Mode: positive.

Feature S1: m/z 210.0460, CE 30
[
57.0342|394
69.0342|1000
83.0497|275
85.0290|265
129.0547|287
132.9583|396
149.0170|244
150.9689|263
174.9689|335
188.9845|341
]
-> Formula: undetermined. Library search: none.

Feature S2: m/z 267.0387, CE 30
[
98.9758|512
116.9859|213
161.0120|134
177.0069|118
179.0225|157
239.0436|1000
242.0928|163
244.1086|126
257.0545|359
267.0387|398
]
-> Likely metal adduct ion.

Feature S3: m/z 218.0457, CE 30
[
114.0917|29 "C6H12NO+"
174.0209|7 "C4H9NNaO3S+ loss of C2H4O"
196.0636|16
218.0458|1000 "precursor"
]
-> Tentatively MES, O=S(=O)(O)CCN1CCOCC1 (C6H13NO4S, [M+Na]+).
Candidates for C6H13NO4S [M+Na]+, with the chance of each: 63% MES, O=S(=O)(O)CCN1CCOCC1 | 37% other

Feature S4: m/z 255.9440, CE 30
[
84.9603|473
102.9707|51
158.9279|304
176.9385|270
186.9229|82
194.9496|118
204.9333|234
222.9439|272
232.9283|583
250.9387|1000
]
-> Likely inorganic or metal-containing ion.

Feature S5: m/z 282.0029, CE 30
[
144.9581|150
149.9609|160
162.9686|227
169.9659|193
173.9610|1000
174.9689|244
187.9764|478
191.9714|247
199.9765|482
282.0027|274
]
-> Likely inorganic or metal-containing ion.

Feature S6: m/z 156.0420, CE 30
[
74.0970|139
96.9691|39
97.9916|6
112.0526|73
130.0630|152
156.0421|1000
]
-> Precursor loses CO2 to 112.0526, C3H9N to 96.9691. Formula: undetermined. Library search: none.

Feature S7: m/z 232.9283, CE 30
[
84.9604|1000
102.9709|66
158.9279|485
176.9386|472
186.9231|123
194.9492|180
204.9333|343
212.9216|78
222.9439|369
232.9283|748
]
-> Likely inorganic or metal-containing ion.

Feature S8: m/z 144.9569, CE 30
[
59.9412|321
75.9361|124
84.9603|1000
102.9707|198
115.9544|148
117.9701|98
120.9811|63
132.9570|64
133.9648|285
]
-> Likely inorganic or metal-containing ion.

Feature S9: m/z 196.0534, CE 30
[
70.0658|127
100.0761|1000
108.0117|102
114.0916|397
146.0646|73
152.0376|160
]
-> By mass alone: 70.0658 C4H8N+. Formula: undetermined. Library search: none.

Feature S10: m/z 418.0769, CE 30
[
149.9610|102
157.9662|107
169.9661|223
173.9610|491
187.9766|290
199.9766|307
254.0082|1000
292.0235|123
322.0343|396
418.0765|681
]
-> Likely inorganic or metal-containing ion.

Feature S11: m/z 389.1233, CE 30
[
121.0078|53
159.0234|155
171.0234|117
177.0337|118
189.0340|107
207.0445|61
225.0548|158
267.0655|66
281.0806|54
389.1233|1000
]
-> Formula: undetermined. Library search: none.

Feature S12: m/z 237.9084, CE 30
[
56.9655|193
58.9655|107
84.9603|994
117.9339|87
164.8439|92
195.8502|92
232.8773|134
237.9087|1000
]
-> Likely inorganic or metal-containing ion.

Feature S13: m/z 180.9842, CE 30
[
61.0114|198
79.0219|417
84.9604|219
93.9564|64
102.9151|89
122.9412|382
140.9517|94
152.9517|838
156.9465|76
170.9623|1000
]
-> Likely inorganic or metal-containing ion.

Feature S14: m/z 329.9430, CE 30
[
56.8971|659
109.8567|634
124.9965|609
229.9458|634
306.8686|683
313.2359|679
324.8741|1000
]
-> Likely inorganic or metal-containing ion.

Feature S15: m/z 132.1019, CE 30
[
58.0658|177 "C3H8N+ loss of C3H6O2"
59.0736|136
132.1019|1000 "precursor"
]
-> Composition C6H14NO2+; not identified further.

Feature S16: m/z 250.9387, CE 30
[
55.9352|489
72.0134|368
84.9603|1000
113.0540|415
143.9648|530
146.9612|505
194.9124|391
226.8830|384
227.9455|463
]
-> Likely inorganic or metal-containing ion.

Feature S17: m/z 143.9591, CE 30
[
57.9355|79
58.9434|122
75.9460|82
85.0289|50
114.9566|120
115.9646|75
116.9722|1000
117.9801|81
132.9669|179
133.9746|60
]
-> Likely inorganic or metal-containing ion.

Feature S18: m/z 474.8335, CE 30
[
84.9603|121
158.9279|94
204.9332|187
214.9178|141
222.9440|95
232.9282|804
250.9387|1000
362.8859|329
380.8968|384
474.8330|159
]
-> Likely inorganic or metal-containing ion.

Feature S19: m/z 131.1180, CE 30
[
70.0658|62 "C4H8N+ loss of C2H7NO"
71.9299|61
84.0814|51 "C5H10N+ loss of CH5NO"
88.0762|180 "C4H10NO+ loss of C2H5N"
89.9404|63
107.9507|47
113.1076|38 "C6H13N2+ loss of H2O"
125.9611|87
129.1021|41
131.1179|1000 "precursor"
]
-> Tentatively 1-Piperazineethanol, OCCN1CCNCC1 (C6H14N2O, [M+H]+).
Candidates for C6H14N2O [M+H]+, with the chance of each: 64% 1-Piperazineethanol, OCCN1CCNCC1 | 36% other

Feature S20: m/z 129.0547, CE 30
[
55.0186|442 "C3H3O+ loss of C3H6O2"
55.0549|488 "C4H7+ loss of C2H2O3"
55.9351|1000
57.0342|257 "C3H5O+ loss of C3H4O2"
69.0342|612 "C4H5O+ loss of C2H4O2"
70.9585|247
83.0497|716 "C5H7O+ loss of CH2O2"
85.0291|503 "C4H5O2+ loss of C2H4O"
88.9689|265
111.0443|266 "C6H7O2+ loss of H2O"
]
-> Composition C6H9O3+; not identified further.
Candidates for C6H10O4 [M+H-H2O]+, with the chance of each: 19% Isosorbide, OC1COC2C(O)COC12 | 6% Glucal, OCC1OC=CC(O)C1O | 75% other

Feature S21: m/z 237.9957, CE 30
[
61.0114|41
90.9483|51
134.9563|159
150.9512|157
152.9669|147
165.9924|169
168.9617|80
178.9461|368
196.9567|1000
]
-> Likely inorganic or metal-containing ion.

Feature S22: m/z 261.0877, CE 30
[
157.1334|51 "C8H17N2O+"
174.0193|13 "C4H9NNaO3S+ loss of C4H9NO"
261.0881|1000 "precursor"
]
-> Tentative composition C8H18N2NaO4S+.
Candidates for C8H18N2O4S [M+Na]+, with the chance of each: 14% 4-(2-Hydroxyethyl)-1-piperazineethanesulfonic acid, O=S(=O)(O)CCN1CCN(CCO)CC1 | 86% other

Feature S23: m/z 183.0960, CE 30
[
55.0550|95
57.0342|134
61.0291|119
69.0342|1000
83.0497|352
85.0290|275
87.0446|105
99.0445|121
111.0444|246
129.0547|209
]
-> Formula: undetermined. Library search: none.

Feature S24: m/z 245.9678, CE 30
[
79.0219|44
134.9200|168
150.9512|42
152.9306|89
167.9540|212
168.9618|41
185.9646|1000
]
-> Likely inorganic or metal-containing ion.

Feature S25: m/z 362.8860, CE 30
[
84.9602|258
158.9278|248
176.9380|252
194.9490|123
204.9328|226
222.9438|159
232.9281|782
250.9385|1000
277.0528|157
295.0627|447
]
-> Likely inorganic or metal-containing ion.

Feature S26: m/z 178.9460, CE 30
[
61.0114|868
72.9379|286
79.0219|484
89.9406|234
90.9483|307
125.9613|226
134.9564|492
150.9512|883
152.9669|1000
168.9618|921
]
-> Likely inorganic or metal-containing ion.

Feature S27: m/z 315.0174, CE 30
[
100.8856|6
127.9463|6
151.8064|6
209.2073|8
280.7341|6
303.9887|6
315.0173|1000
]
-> Likely inorganic or metal-containing ion.

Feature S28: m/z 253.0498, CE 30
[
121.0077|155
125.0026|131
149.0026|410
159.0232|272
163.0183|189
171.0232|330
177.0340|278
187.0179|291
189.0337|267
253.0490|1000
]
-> Precursor loses CH2O2 + H2O to 189.0337, C5H8O4 to 121.0077. Formula: undetermined. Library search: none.

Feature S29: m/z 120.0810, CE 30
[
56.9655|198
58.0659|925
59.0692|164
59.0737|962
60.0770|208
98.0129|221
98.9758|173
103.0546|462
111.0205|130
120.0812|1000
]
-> Precursor loses NH3 to 103.0546. By mass alone: 103.0546 C8H7+. Formula: undetermined. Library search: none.

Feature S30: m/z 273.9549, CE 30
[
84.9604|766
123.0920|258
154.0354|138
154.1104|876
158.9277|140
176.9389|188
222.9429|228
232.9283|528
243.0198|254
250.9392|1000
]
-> Likely inorganic or metal-containing ion.
